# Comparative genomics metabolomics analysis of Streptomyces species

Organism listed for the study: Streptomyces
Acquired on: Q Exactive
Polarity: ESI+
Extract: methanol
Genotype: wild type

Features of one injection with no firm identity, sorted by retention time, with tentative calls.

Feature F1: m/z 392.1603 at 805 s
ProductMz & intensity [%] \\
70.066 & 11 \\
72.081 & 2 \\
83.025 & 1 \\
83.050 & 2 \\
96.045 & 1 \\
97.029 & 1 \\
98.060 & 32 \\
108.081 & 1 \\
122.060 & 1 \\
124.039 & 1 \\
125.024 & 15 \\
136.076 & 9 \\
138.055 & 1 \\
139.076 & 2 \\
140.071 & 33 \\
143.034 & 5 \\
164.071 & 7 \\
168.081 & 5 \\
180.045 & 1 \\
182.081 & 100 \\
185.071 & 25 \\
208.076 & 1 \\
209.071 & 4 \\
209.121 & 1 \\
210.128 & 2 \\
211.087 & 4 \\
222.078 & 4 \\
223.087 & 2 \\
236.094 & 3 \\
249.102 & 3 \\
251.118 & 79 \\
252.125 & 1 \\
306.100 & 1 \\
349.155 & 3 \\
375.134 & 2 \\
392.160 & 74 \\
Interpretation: Best ion formula, uncertain: C22H22N3O4+. Estimated probability 0.50.
Assigned peaks: 392.160 precursor | 251.118 C16H15N2O+ (C6H7NO3 lost) | 185.071 C11H9N2O+ | 182.081 C9H12NO3+ | 168.081 C12H10N+ | 164.071 C9H10NO2+ | 143.034 C6H7O4+ | 140.071 C7H10NO2+ | 136.076 C8H10NO+ | 125.024 C6H5O3+ | 98.060 C5H8NO+ | 70.066 C4H8N+

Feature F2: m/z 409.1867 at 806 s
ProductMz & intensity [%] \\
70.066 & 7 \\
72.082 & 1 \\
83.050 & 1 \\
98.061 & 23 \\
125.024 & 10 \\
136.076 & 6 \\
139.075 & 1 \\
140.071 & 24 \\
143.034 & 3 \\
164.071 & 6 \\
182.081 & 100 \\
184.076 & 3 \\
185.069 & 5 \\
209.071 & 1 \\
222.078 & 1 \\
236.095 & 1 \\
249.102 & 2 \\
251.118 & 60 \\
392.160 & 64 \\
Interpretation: Best ion formula, uncertain: C22H25N4O4+. Estimated probability 0.66.
Assigned peaks: 392.160 C22H22N3O4+ (NH3 lost) | 251.118 C16H15N2O+ (C6H10N2O3 lost) | 182.081 C9H12NO3+ | 164.071 C9H10NO2+ | 140.071 C7H10NO2+ | 136.076 C8H10NO+ | 125.024 C6H5O3+ | 98.061 C5H8NO+ | 70.066 C4H8N+

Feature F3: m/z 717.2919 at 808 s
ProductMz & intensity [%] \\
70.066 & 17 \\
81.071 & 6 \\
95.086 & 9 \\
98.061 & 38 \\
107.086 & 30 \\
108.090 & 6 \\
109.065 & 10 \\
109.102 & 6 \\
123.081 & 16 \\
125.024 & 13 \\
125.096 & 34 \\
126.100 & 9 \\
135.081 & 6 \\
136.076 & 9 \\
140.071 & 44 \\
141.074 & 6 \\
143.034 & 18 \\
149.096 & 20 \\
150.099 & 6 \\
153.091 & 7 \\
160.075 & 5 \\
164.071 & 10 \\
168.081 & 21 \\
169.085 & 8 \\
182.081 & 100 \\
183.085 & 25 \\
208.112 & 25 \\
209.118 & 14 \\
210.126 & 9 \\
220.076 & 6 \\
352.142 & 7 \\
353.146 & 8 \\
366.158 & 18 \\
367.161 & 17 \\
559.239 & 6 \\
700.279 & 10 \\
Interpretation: Low-mass fragments fit 149.096 C10H13O+, 140.071 C7H10NO2+, 136.076 C8H10NO+, 135.081 C9H11O+, 125.096 C8H13O+, 125.024 C6H5O3+, 123.081 C8H11O+, 109.102 C8H13+, 109.065 C7H9O+, 107.086 C8H11+, 98.061 C5H8NO+, 95.086 C7H11+, 81.071 C6H9+. Formula: undetermined. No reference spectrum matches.

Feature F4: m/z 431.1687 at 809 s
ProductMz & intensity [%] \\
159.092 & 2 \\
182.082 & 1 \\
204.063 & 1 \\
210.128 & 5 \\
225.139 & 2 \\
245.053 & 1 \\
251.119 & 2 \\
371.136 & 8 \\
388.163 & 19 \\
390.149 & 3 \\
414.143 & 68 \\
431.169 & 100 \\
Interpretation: Losses from the precursor: NH3 to 414.143, HNCO to 388.163. Formula: undetermined. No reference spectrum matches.

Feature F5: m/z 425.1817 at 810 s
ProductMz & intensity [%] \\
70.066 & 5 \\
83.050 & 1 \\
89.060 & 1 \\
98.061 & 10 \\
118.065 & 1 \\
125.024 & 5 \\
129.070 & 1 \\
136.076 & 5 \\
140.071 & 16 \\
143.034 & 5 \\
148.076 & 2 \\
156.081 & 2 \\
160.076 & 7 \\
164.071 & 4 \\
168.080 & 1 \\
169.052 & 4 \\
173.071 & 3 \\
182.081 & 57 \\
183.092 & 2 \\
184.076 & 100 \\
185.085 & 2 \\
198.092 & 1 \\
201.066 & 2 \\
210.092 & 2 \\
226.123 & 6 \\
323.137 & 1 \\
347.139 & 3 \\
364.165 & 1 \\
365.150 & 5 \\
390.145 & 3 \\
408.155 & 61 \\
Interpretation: Losses from the precursor: NH3 to 408.155. Ranked ion formulas (unconfirmed): C22H25N4O5+, score 0.89. If right, neutral C22H24N4O5, [M+H]+. Assuming C22H25N4O5+: fragment formulas: 408.155 C22H22N3O5+, 365.150 C21H21N2O4+, 226.123 C15H16NO+, 184.076 C12H10NO+, 182.081 C9H12NO3+, 164.071 C9H10NO2+, 160.076 C10H10NO+, 143.034 C6H7O4+, 140.071 C7H10NO2+, 136.076 C8H10NO+, 125.024 C6H5O3+, 98.061 C5H8NO+, 70.066 C4H8N+. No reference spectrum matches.

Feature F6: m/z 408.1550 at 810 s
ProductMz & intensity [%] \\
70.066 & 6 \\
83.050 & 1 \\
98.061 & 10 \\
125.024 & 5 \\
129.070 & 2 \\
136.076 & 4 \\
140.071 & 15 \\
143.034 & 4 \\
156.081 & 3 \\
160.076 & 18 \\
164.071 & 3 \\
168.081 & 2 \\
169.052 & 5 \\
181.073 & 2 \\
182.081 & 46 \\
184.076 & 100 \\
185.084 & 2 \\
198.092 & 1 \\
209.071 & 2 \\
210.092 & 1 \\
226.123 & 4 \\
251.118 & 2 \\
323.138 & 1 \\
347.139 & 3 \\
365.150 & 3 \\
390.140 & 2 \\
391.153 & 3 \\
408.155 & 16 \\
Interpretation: Ranked ion formulas (unconfirmed): C22H22N3O5+, score 0.60. If right, neutral C22H21N3O5, [M+H]+. Assuming C22H22N3O5+: fragment formulas: 226.123 C15H16NO+, 184.076 C12H10NO+, 182.081 C9H12NO3+, 160.076 C10H10NO+, 140.071 C7H10NO2+, 125.024 C6H5O3+, 98.061 C5H8NO+, 70.066 C4H8N+. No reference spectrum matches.

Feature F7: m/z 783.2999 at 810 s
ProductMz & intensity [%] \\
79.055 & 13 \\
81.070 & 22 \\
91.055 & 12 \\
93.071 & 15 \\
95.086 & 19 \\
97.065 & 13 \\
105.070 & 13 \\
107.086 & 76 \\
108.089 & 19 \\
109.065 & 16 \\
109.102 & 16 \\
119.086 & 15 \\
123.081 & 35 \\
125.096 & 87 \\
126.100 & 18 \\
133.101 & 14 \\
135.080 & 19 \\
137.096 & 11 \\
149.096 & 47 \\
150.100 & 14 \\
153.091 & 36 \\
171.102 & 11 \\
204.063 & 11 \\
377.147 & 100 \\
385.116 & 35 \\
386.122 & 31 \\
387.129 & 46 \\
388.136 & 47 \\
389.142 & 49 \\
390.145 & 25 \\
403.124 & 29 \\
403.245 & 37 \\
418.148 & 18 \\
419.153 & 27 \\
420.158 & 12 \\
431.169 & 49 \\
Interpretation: Low-mass fragments fit 171.102 C9H15O3+, 149.096 C10H13O+, 137.096 C9H13O+, 135.080 C9H11O+, 133.101 C10H13+, 125.096 C8H13O+, 123.081 C8H11O+, 119.086 C9H11+, 109.102 C8H13+, 109.065 C7H9O+, 107.086 C8H11+, 105.070 C8H9+, 97.065 C6H9O+, 95.086 C7H11+, 93.071 C7H9+, 91.055 C7H7+, 81.070 C6H9+. Formula: undetermined. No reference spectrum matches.

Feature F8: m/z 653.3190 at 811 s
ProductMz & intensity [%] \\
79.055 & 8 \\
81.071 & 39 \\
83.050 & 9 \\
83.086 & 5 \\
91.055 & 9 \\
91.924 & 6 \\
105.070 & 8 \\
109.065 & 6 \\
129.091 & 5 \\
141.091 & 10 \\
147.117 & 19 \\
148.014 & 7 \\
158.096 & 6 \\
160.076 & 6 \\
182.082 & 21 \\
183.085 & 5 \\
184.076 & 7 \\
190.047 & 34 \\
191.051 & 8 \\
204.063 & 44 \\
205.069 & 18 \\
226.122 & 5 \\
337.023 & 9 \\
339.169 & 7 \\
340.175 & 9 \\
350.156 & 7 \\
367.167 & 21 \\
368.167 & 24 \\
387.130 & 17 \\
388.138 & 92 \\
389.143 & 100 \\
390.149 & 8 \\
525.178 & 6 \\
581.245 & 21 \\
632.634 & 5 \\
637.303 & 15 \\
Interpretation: Low-mass fragments fit 141.091 C8H13O2+, 129.091 C7H13O2+, 109.065 C7H9O+, 105.070 C8H9+, 91.055 C7H7+, 83.050 C5H7O+, 81.071 C6H9+. Formula: undetermined. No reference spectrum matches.

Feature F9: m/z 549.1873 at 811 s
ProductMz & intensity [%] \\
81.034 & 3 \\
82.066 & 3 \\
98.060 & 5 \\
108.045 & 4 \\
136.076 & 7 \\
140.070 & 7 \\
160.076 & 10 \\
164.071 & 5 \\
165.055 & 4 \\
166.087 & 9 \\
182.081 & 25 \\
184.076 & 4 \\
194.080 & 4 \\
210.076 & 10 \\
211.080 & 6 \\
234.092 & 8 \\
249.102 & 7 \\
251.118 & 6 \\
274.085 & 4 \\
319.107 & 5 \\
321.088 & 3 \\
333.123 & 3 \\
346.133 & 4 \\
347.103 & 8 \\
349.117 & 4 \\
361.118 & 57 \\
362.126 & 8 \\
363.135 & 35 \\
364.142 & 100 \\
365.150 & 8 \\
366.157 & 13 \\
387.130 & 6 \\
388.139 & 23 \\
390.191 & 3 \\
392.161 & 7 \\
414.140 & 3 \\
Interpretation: Low-mass fragments fit 166.087 C9H12NO2+, 160.076 C10H10NO+, 140.070 C7H10NO2+, 136.076 C8H10NO+, 98.060 C5H8NO+. Formula: undetermined. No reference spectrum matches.

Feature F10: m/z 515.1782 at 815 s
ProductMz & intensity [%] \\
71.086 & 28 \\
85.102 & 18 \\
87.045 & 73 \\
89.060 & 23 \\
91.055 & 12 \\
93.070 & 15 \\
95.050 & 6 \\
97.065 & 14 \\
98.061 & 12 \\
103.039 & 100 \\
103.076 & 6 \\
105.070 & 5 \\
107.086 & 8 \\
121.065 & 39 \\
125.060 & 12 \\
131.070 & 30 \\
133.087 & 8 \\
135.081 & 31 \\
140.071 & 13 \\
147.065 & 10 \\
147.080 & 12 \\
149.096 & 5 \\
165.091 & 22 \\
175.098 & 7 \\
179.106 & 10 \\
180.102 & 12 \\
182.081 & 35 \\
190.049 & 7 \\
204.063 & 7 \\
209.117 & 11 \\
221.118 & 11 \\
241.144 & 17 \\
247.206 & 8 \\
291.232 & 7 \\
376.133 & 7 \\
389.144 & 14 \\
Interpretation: Low-mass fragments fit 149.096 C10H13O+, 147.080 C10H11O+, 147.065 C6H11O4+, 140.071 C7H10NO2+, 135.081 C9H11O+, 133.087 C6H13O3+, 131.070 C6H11O3+, 125.060 C7H9O2+, 121.065 C8H9O+, 107.086 C8H11+, 105.070 C8H9+, 103.076 C5H11O2+, 103.039 C4H7O3+, 98.061 C5H8NO+, 97.065 C6H9O+, 95.050 C6H7O+, 93.070 C7H9+, 91.055 C7H7+, 89.060 C4H9O2+, 87.045 C4H7O2+, 85.102 C6H13+. Often a marker: 89.060 (polyethylene glycol unit); isomers are possible. Formula: undetermined. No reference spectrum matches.

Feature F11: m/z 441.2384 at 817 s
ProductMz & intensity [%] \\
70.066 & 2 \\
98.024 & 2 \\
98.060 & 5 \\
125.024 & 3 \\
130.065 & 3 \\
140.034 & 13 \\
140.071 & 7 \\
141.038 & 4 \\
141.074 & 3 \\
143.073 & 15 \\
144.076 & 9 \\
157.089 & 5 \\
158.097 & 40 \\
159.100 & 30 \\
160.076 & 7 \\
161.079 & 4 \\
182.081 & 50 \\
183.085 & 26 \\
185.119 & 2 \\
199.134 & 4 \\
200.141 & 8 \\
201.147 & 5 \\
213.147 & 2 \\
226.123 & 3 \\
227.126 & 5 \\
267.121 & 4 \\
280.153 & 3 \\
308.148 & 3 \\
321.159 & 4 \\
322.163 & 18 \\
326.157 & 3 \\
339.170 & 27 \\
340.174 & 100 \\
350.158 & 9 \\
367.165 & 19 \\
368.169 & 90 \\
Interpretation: Low-mass fragments fit 160.076 C10H10NO+, 158.097 C11H12N+, 140.071 C7H10NO2+, 140.034 C6H6NO3+, 98.060 C5H8NO+. Formula: undetermined. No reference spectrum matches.

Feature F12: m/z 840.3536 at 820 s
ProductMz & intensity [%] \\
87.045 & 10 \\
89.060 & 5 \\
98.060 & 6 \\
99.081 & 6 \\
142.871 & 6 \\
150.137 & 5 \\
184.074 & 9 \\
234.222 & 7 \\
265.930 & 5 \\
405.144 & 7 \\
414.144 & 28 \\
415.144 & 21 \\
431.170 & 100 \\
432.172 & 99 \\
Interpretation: Low-mass fragments fit 98.060 C5H8NO+, 87.045 C4H7O2+. Formula: undetermined. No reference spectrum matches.

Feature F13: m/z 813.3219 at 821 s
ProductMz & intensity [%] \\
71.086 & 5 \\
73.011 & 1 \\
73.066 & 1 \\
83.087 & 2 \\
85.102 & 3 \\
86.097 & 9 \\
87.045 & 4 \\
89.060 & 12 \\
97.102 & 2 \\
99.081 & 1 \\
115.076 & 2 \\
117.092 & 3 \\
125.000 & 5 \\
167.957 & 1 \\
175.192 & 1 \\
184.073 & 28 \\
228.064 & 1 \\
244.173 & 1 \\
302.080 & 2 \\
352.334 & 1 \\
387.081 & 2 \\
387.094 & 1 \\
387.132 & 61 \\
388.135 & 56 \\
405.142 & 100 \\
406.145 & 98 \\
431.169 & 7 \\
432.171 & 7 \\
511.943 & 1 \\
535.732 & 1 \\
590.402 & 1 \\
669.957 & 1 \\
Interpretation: Low-mass fragments fit 89.060 C4H9O2+, 86.097 C5H12N+. Formula: undetermined. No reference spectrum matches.

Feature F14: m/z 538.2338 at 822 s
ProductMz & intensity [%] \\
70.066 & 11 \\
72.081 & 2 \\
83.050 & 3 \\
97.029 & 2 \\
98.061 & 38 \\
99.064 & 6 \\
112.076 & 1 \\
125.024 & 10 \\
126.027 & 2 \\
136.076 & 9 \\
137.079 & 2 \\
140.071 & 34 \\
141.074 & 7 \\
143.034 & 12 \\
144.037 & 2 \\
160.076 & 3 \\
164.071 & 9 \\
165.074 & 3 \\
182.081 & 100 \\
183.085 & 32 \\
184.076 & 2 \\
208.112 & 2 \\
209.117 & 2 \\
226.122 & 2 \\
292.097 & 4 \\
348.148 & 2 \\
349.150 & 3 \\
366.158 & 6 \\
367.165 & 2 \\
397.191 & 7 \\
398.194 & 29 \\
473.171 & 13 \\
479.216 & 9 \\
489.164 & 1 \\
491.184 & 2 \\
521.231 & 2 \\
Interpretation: Low-mass fragments fit 143.034 C6H7O4+, 140.071 C7H10NO2+, 136.076 C8H10NO+, 125.024 C6H5O3+, 98.061 C5H8NO+. Formula: undetermined. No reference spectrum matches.

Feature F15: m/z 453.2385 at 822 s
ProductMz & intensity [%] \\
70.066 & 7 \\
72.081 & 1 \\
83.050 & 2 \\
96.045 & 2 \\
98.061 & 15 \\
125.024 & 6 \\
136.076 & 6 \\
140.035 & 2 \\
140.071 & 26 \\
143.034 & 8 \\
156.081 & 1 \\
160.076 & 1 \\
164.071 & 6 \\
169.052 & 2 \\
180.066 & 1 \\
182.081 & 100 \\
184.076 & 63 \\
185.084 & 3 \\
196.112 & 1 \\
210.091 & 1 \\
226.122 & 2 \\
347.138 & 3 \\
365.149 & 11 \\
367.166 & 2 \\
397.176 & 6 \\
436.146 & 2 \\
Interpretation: Ranked ion formulas (unconfirmed): C26H33N2O5+, score 0.84. If right, neutral C26H32N2O5, [M+H]+. Assuming C26H33N2O5+: assigned ions: 397.176 C22H25N2O5+, 184.076 C12H10NO+, 182.081 C9H12NO3+, 164.071 C9H10NO2+, 143.034 C6H7O4+, 140.071 C7H10NO2+, 136.076 C8H10NO+, 125.024 C6H5O3+, 98.061 C5H8NO+, 70.066 C4H8N+. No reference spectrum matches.

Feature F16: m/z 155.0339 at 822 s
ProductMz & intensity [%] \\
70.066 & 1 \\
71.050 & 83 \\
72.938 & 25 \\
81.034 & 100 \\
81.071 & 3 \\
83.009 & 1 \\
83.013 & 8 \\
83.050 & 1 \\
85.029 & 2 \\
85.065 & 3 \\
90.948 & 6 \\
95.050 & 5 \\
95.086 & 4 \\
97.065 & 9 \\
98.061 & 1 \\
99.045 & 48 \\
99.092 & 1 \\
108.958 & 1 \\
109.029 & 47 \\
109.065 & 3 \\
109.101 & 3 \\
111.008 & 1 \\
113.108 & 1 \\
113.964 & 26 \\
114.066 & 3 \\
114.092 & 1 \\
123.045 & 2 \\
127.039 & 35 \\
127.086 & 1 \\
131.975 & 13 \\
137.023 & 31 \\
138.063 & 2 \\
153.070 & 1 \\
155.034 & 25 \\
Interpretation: Likely patulin, O=C1C=C2C(=CCOC2O)O1 or a close isomer (C7H6O4, [M+H]+). Estimated probability 0.74.
Chance of each structure for C7H6O4 [M+H]+: 0.49 patulin, O=C1C=C2C(=CCOC2O)O1 | 0.06 neopatulin, O=C1C=C2COC(O)C=C2O1 | 0.45 something else
Assigned peaks: 155.034 precursor | 137.023 C7H5O3+ (H2O lost) | 127.039 C6H7O3+ (CO lost) | 109.029 C6H5O2+ (CH2O2 lost) | 99.045 C5H7O2+ (C2O2 lost) | 83.013 C4H3O2+ (C3H4O2 lost) | 81.034 C5H5O+ (C2H2O3 lost) | 71.050 C4H7O+ (C3O3 lost)
